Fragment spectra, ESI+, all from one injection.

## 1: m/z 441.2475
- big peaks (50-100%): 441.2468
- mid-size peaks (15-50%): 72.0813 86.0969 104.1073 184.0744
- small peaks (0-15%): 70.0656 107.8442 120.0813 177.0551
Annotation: By mass alone: 120.0813 C8H10N+, 104.1073 C5H14NO+, 86.0969 C5H12N+, 72.0813 C4H10N+, 70.0656 C4H8N+. Commonly read as 104.1073 (choline), 70.0656 (proline immonium), though other structures fit. Observed at 3.2 min.

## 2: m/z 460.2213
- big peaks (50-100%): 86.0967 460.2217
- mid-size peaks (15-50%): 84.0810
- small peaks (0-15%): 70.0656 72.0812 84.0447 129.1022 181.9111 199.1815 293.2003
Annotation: Ion formula probably C22H30N5O6+. This ion alone may not settle the call. Confidence 0.55. Observed at 3.3 min.
Peak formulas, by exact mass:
- 70.0656 C4H8N+
- 72.0812 C4H10N+
- 84.0447 C4H6NO+
- 84.0810 C5H10N+
- 86.0967 C5H12N+
- 129.1022 C6H13N2O+
- 199.1815 C11H23N2O+
- 460.2217 C22H30N5O6+ precursor

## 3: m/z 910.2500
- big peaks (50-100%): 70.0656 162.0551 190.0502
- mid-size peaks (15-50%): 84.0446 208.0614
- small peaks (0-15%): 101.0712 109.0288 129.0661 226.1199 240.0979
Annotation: By mass alone: 129.0661 C5H9N2O2+, 109.0288 C6H5O2+, 101.0712 C4H9N2O+, 84.0446 C4H6NO+, 70.0656 C4H8N+. Commonly read as 84.0446 (glutamate or glutamine fragment), 70.0656 (proline immonium), though other structures fit. Observed at 3.3 min.

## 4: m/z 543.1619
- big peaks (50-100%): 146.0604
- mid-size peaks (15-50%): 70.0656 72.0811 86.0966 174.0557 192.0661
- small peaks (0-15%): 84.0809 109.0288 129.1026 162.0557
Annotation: Candidate ion formulas, none certain: C26H27N2O11+ 0.17. By mass alone: 129.1026 C6H13N2O+, 109.0288 C6H5O2+, 86.0966 C5H12N+, 84.0809 C5H10N+, 72.0811 C4H10N+, 70.0656 C4H8N+. Commonly read as 86.0966 (leucine or isoleucine immonium), 70.0656 (proline immonium), though other structures fit. Observed at 3.3 min.

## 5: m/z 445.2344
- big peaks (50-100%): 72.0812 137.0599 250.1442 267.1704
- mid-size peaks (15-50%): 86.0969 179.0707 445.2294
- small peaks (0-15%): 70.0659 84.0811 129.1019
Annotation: Tentatively JBIR-94, COc1cc(CCC(=O)NCCCCNC(=O)CCc2ccc(O)c(OC)c2)ccc1O (C24H32N2O6, [M+H]+). Confidence 0.68. Observed at 3.3 min.
Peak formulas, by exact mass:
- 70.0659 C4H8N+
- 72.0812 C4H10N+
- 84.0811 C5H10N+
- 86.0969 C5H12N+
- 129.1019 C6H13N2O+
- 137.0599 C8H9O2+
- 179.0707 C10H11O3+
- 250.1442 C14H20NO3+
- 267.1704 C14H23N2O3+
- 445.2294 C24H33N2O6+ precursor
Ranked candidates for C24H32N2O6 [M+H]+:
- JBIR-94, COc1cc(CCC(=O)NCCCCNC(=O)CCc2ccc(O)c(OC)c2)ccc1O, p=0.68
- something else, p=0.32

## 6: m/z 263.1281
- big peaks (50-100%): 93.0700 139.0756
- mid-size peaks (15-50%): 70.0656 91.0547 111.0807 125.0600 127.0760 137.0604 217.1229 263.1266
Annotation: Neutral losses: CH2O2 to 217.1229. By mass alone: 127.0760 C7H11O2+, 93.0700 C7H9+, 91.0547 C7H7+, 70.0656 C4H8N+. Commonly read as 91.0547 (benzyl or tropylium), 70.0656 (proline immonium), though other structures fit. Observed at 3.4 min.

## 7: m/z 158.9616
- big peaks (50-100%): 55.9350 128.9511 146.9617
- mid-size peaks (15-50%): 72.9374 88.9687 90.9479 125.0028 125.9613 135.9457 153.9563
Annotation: Reads as inorganic or metal-containing ion. Confidence 0.80. Observed at 3.4 min.

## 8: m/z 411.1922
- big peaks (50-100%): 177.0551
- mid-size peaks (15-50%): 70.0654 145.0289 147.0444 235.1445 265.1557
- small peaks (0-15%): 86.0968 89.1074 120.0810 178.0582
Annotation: Likely COc1cc(C=CC(=O)NCCCCNC(=O)C=Cc2ccc(O)cc2)ccc1O (C23H26N2O5, [M+H]+). Confidence 0.71. Observed at 3.4 min.
Peak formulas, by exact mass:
- 70.0654 C4H8N+
- 86.0968 C5H12N+
- 89.1074 C4H13N2+
- 120.0810 C8H10N+
- 145.0289 C9H5O2+
- 147.0444 C9H7O2+ coumaroyl acylium
- 177.0551 C10H9O3+ feruloyl acylium
- 235.1445 C13H19N2O2+
- 265.1557 C14H21N2O3+
Ranked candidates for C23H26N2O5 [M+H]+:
- COc1cc(C=CC(=O)NCCCCNC(=O)C=Cc2ccc(O)cc2)ccc1O, p=0.71
- Coumaroyl feruloylputrescine, COc1cc(C=CC(=O)N(CCCCN)C(=O)C=Cc2ccc(O)cc2)ccc1O, p=0.04
- something else, p=0.25

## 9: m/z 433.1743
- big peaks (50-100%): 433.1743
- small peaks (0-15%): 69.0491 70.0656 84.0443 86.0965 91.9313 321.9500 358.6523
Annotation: Ion formula probably C23H26N2NaO5+. This scan alone may not settle the call. Confidence 0.69. Observed at 3.4 min.
Peak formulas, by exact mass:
- 70.0656 C4H8N+
- 84.0443 C4H6NO+
- 86.0965 C5H12N+
- 433.1743 C23H26N2NaO5+ precursor

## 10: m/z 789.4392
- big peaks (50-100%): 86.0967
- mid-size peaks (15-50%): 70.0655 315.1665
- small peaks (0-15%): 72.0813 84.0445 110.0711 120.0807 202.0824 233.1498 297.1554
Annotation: By mass alone: 120.0807 C8H10N+, 110.0711 C5H8N3+, 86.0967 C5H12N+, 84.0445 C4H6NO+, 72.0813 C4H10N+, 70.0655 C4H8N+. Commonly read as 86.0967 (leucine or isoleucine immonium), 70.0655 (proline immonium), though other structures fit. Observed at 3.4 min.

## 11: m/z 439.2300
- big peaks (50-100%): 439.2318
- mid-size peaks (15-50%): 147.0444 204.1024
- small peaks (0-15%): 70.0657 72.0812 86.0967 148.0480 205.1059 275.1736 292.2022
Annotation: By mass alone: 86.0967 C5H12N+, 72.0812 C4H10N+, 70.0657 C4H8N+. Commonly read as 86.0967 (leucine or isoleucine immonium), though other structures fit. Observed at 3.6 min.

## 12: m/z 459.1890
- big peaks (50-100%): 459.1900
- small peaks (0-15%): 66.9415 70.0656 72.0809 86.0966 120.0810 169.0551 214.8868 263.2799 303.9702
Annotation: Ion formula probably C25H28N2NaO5+. This ion alone may not settle the call. Confidence 0.77. Observed at 3.6 min.
Peak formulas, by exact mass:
- 70.0656 C4H8N+
- 72.0809 C4H10N+
- 86.0966 C5H12N+
- 120.0810 C8H10N+
- 459.1900 C25H28N2NaO5+ precursor

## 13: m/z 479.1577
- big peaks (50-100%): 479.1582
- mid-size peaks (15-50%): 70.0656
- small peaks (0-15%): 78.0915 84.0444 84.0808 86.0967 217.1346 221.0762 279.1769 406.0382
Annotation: Tentatively Diferuloyl putrescine, COc1cc(C=CC(=O)NCCCCNC(=O)C=Cc2ccc(O)c(OC)c2)ccc1O (C24H28N2O6, [M+K]+). This ion alone may not settle the call. Confidence 0.60. Observed at 3.6 min.
Peak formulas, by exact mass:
- 70.0656 C4H8N+
- 84.0444 C4H6NO+
- 84.0808 C5H10N+
- 86.0967 C5H12N+
- 217.1346 C13H17N2O+
- 221.0762 C7H13N2O6+
- 479.1582 C24H28KN2O6+ precursor

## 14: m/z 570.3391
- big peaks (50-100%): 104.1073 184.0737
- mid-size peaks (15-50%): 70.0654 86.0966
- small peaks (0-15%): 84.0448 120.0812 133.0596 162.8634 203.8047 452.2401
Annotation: Tentatively the lipid LPC 18:1;O3 (C26H52NO10P, [M+H]+). Confidence 0.92. Observed at 3.7 min.
Peak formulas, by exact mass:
- 70.0654 C4H8N+
- 84.0448 C4H6NO+
- 86.0966 C5H12N+
- 104.1073 C5H14NO+
- 120.0812 C8H10N+
- 184.0737 C5H15NO4P+
- 452.2401 C20H39NO8P+

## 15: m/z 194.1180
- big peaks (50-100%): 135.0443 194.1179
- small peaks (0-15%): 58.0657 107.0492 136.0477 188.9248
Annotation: Tentatively (4-carboxyphenyl)methyl-trimethylazanium, C[N+](C)(C)Cc1ccc(C(=O)O)cc1 (C11H16NO2, [M]+). Confidence 0.58. Observed at 3.8 min.
Peak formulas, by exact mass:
- 58.0657 C3H8N+
- 135.0443 C8H7O2+ (C3H9N lost)
- 194.1179 C11H16NO2+ precursor
Ranked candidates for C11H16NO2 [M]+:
- (4-carboxyphenyl)methyl-trimethylazanium, C[N+](C)(C)Cc1ccc(C(=O)O)cc1, p=0.58
- (3-carboxyphenyl)methyl-trimethylazanium, C[N+](C)(C)Cc1cccc(C(=O)O)c1, p=0.06
- something else, p=0.36

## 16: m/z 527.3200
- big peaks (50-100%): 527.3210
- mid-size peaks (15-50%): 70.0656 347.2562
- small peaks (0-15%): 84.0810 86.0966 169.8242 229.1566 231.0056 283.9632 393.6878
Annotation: Ion C27H44N4NaO5+, likely [M+Na]+ of C27H44N4O5; structure open. This ion alone may not settle the call. Confidence 0.75. Observed at 3.9 min.
Peak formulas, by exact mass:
- 70.0656 C4H8N+
- 84.0810 C5H10N+
- 86.0966 C5H12N+
- 229.1566 C14H22NaO+
- 527.3210 C27H44N4NaO5+ precursor

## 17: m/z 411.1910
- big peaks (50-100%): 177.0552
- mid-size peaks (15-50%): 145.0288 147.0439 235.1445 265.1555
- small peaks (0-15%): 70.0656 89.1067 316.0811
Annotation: Likely COc1cc(C=CC(=O)NCCCCNC(=O)C=Cc2ccc(O)cc2)ccc1O (C23H26N2O5, [M+H]+). Confidence 0.72. Observed at 3.9 min.
Peak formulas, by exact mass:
- 70.0656 C4H8N+
- 89.1067 C4H13N2+
- 145.0288 C9H5O2+
- 147.0439 C9H7O2+ coumaroyl acylium
- 177.0552 C10H9O3+ feruloyl acylium
- 235.1445 C13H19N2O2+
- 265.1555 C14H21N2O3+
Ranked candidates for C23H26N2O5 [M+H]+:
- COc1cc(C=CC(=O)NCCCCNC(=O)C=Cc2ccc(O)cc2)ccc1O, p=0.72
- Coumaroyl feruloylputrescine, COc1cc(C=CC(=O)N(CCCCN)C(=O)C=Cc2ccc(O)cc2)ccc1O, p=0.04
- something else, p=0.24

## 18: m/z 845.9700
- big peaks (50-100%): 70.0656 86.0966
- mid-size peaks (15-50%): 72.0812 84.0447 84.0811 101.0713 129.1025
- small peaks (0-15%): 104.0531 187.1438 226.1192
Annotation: By mass alone: 101.0713 C4H9N2O+, 86.0966 C5H12N+, 84.0811 C5H10N+, 84.0447 C4H6NO+, 72.0812 C4H10N+, 70.0656 C4H8N+. Commonly read as 86.0966 (leucine or isoleucine immonium), 84.0811 (lysine or pipecolate immonium), 84.0447 (glutamate or glutamine fragment), though other structures fit. Observed at 4.0 min.

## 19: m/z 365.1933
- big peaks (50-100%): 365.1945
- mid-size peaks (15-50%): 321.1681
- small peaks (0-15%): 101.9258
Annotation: Ion formula probably C18H30NaO6+. This scan alone may not settle the call. Confidence 0.77. Observed at 4.0 min.
Peak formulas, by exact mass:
- 321.1681 C16H26NaO5+ (C2H4O lost)
- 365.1945 C18H30NaO6+ precursor

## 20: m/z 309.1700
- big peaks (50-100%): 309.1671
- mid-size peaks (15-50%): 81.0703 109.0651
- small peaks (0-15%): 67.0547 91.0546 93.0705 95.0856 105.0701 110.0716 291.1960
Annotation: Candidate ion formulas, none certain: C17H25O5+ 0.77. The first would be C17H24O5 as [M+H]+. Under C17H25O5+: fragment formulas: 109.0651 C7H9O+, 105.0701 C8H9+, 95.0856 C7H11+, 93.0705 C7H9+, 91.0546 C7H7+, 81.0703 C6H9+, 67.0547 C5H7+. Observed at 4.0 min.

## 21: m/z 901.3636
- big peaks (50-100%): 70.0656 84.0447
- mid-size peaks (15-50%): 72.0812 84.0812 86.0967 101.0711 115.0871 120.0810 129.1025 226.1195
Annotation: By mass alone: 120.0810 C8H10N+, 115.0871 C5H11N2O+, 101.0711 C4H9N2O+, 86.0967 C5H12N+, 84.0812 C5H10N+, 84.0447 C4H6NO+, 72.0812 C4H10N+, 70.0656 C4H8N+. Commonly read as 120.0810 (phenylalanine immonium), 86.0967 (leucine or isoleucine immonium), 84.0812 (lysine or pipecolate immonium), though other structures fit. Observed at 4.1 min.

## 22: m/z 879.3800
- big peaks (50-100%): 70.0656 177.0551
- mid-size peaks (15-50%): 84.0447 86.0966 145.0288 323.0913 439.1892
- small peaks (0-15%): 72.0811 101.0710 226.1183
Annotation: By mass alone: 101.0710 C4H9N2O+, 86.0966 C5H12N+, 84.0447 C4H6NO+, 72.0811 C4H10N+, 70.0656 C4H8N+. Commonly read as 86.0966 (leucine or isoleucine immonium), 84.0447 (glutamate or glutamine fragment), 70.0656 (proline immonium), though other structures fit. Observed at 4.1 min.

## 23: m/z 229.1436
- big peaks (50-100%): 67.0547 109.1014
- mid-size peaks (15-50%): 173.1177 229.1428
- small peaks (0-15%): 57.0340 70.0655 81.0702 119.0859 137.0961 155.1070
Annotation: By mass alone: 109.1014 C8H13+, 81.0702 C6H9+, 70.0655 C4H8N+, 67.0547 C5H7+, 57.0340 C3H5O+. Observed at 4.1 min.

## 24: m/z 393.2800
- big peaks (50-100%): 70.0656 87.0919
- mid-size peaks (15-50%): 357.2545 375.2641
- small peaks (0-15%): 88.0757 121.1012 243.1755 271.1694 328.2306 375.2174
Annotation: By mass alone: 121.1012 C9H13+, 88.0757 C4H10NO+, 87.0919 C4H11N2+, 70.0656 C4H8N+. Commonly read as 70.0656 (proline immonium), though other structures fit. Observed at 4.1 min.

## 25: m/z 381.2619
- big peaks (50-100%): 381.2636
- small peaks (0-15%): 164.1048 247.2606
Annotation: Ion formula probably C20H38NaO5+. This scan alone may not settle the call. Confidence 0.74. Observed at 4.2 min.

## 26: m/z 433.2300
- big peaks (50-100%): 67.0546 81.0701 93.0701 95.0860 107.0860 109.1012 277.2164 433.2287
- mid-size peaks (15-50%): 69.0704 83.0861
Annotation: Candidate ion formulas, none certain: C18H33N4O8+ 0.23. By mass alone: 109.1012 C8H13+, 107.0860 C8H11+, 95.0860 C7H11+, 93.0701 C7H9+, 83.0861 C6H11+, 81.0701 C6H9+, 69.0704 C5H9+, 67.0546 C5H7+. Observed at 4.2 min.

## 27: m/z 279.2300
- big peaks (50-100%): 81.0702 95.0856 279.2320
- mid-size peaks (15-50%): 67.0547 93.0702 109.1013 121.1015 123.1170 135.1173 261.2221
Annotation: Candidate ion formulas, none certain: C16H32NaO2+ 0.22. By mass alone: 109.1013 C8H13+, 95.0856 C7H11+, 67.0547 C5H7+. Observed at 4.3 min.

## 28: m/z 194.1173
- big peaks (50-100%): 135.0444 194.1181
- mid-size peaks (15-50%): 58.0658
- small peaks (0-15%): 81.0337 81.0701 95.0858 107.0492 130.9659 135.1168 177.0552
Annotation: Tentatively (4-carboxyphenyl)methyl-trimethylazanium, C[N+](C)(C)Cc1ccc(C(=O)O)cc1 (C11H16NO2, [M]+). Confidence 0.57. Observed at 4.4 min.
Peak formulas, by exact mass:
- 58.0658 C3H8N+
- 135.0444 C8H7O2+ (C3H9N lost)
- 194.1181 C11H16NO2+ precursor
Ranked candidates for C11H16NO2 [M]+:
- (4-carboxyphenyl)methyl-trimethylazanium, C[N+](C)(C)Cc1ccc(C(=O)O)cc1, p=0.57
- (3-carboxyphenyl)methyl-trimethylazanium, C[N+](C)(C)Cc1cccc(C(=O)O)c1, p=0.06
- something else, p=0.37

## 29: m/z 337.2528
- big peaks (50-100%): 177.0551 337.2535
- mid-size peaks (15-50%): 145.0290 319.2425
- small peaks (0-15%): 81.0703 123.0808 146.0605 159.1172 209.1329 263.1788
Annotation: Likely calcium adduct ion: CaC18H37N2O+. Confidence 0.50. Observed at 4.5 min.

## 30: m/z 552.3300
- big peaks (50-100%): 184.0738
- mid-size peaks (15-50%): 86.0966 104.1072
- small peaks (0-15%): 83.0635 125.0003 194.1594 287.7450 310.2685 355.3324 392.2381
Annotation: Tentatively the lipid LPC 18:2;O2 (C26H50NO9P, [M+H]+). Confidence 0.90. Observed at 4.5 min.
Peak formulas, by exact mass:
- 86.0966 C5H12N+
- 104.1072 C5H14NO+
- 125.0003 C2H6O4P+
- 184.0738 C5H15NO4P+

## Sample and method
Source: Mus musculus
MS platform: Q Exactive
Method: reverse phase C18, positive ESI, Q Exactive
Material: stomach
Extract: methanol-water (1:1)
Title: ABX 3D Mouse Plates 1-16
